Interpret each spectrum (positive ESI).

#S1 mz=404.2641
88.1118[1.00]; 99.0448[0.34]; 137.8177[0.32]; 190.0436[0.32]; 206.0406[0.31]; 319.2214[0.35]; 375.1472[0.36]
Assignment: Ion formula probably C20H38NO7+. This ion alone may not settle the call. Observed at 7.3 min. CE 30.

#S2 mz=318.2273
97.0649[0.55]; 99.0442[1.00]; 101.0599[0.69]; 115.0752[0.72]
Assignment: Ion formula probably C16H32NO5+. This scan alone may not settle the call. The spectrum may be mixed. Observed at 7.3 min. CE 30.
Assigned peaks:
- 115.0752 = C6H11O2+
- 101.0599 = C5H9O2+
- 99.0442 = C5H7O2+
- 97.0649 = C6H9O+

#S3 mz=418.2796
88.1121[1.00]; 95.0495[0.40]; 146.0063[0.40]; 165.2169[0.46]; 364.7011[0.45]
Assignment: Ion formula probably C21H40NO7+. This ion alone may not settle the call. The spectrum may be mixed. Observed at 7.3 min. CE 30.
Assigned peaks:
- 95.0495 = C6H7O+
- 88.1121 = C5H14N+

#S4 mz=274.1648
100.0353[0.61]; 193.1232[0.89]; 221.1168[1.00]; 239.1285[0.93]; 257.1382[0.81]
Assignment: Ion formula C13H24NO5+; adduct and structure open. Observed at 7.3 min. CE 30.

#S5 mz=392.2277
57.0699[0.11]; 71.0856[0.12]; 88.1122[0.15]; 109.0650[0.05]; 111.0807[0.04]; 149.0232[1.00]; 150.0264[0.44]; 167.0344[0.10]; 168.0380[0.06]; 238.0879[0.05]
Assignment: Ion formula probably C18H34NO8+. The call may need more than this one scan. The spectrum may be mixed. Observed at 7.3 min. CE 30.
Assigned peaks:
- 167.0344 = C8H7O4+
- 149.0232 = C8H5O3+
- 111.0807 = C7H11O+
- 109.0650 = C7H9O+
- 71.0856 = C5H11+
- 57.0699 = C4H9+

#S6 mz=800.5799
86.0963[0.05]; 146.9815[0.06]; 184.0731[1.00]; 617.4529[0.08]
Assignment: Ion formula probably C44H83NO9P+. Class: Glycerophospholipids. Observed at 7.3 min. CE 30.
Assigned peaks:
- 617.4529 = C34H66O7P+ (C10H17NO2 lost)
- 184.0731 = C5H15NO4P+
- 86.0963 = C5H12N+

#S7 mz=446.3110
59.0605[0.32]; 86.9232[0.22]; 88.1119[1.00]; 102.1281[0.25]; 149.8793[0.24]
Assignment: Small ions: 88.1119 C5H14N+, 59.0605 C2H7N2+. No confident formula. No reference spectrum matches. The spectrum may be mixed. Observed at 7.3 min. CE 30.

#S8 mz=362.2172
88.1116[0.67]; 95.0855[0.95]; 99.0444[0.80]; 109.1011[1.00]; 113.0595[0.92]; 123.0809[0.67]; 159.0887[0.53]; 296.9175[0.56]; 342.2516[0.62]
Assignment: Ion formula probably C17H32NO7+. This scan alone may not settle the call. Observed at 7.3 min. CE 30.
Assigned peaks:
- 123.0809 = C8H11O+
- 113.0595 = C6H9O2+
- 109.1011 = C8H13+
- 99.0444 = C5H7O2+
- 95.0855 = C7H11+
- 88.1116 = C5H14N+

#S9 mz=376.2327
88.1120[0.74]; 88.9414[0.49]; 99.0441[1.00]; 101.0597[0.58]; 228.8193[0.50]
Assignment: Ion formula probably C18H34NO7+. Observed at 7.3 min. CE 30.
Assigned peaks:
- 101.0597 = C5H9O2+
- 99.0441 = C5H7O2+
- 88.1120 = C5H14N+

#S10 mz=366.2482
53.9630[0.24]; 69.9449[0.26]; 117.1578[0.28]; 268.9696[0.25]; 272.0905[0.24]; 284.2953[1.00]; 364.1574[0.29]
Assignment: Ion formula probably C17H36NO7+. This ion alone may not settle the call. Much of the strong signal is not assigned to this ion. The spectrum may be mixed. Observed at 7.3 min. CE 30.

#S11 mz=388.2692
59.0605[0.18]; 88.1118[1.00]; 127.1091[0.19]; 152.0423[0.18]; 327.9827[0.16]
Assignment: Ion formula probably C20H38NO6+. This scan alone may not settle the call. The spectrum may be mixed. Observed at 7.3 min. CE 30.
Assigned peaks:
- 88.1118 = C5H14N+

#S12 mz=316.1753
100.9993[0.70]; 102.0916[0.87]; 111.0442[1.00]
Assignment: Ion formula probably C15H26NO6+. The spectrum may be mixed. Observed at 7.3 min. CE 30.
Assigned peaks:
- 111.0442 = C6H7O2+
- 102.0916 = C5H12NO+

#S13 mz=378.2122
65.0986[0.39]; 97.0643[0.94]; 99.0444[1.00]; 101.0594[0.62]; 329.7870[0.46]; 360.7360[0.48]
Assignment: Ion formula C17H32NO8+; adduct and structure open. This scan alone may not settle the call. Observed at 7.3 min. CE 30.
Assigned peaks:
- 101.0594 = C5H9O2+
- 99.0444 = C5H7O2+
- 97.0643 = C6H9O+
Ranked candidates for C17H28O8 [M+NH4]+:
- C(OCC(COCC1CO1)(COCC1CO1)COCC1CO1)C1CO1 0.15
- not listed 0.85

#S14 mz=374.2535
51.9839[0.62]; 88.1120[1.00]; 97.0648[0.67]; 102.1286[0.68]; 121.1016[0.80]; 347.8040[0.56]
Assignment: Ion formula probably C19H36NO6+. This scan alone may not settle the call. The spectrum may be mixed. Observed at 7.3 min. CE 30.
Assigned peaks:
- 121.1016 = C9H13+
- 97.0648 = C6H9O+
- 88.1120 = C5H14N+

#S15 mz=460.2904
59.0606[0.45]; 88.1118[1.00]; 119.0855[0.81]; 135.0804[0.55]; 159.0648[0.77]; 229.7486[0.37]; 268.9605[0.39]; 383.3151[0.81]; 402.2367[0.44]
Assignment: Ion formula probably C23H42NO8+. The call may need more than this one scan. The spectrum may be mixed. Observed at 7.3 min. CE 30.
Assigned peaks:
- 159.0648 = C7H11O4+
- 135.0804 = C9H11O+
- 119.0855 = C9H11+

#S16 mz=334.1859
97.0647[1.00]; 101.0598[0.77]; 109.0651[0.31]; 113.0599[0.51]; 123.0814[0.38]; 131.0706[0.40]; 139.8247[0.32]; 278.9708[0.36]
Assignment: Ion C15H28NO7+, likely [M+NH4]+ of C15H24O7; structure open. Observed at 7.3 min. CE 30.
Assigned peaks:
- 131.0706 = C6H11O3+
- 113.0599 = C6H9O2+
- 109.0651 = C7H9O+
- 101.0598 = C5H9O2+
- 97.0647 = C6H9O+

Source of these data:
Organism: Caenorhabditis elegans
MS platform: Thermo Orbitrap ID-X Tribrid
Sample: genotype: osm-8(dr170) mutant; time: day 1 adult; method: positive mode lipidomics, C18; medium: NGM plates with OP50, 51 mM NaCl; material: whole worms (day 1 adults); sample source: C.Elegans tissue
Data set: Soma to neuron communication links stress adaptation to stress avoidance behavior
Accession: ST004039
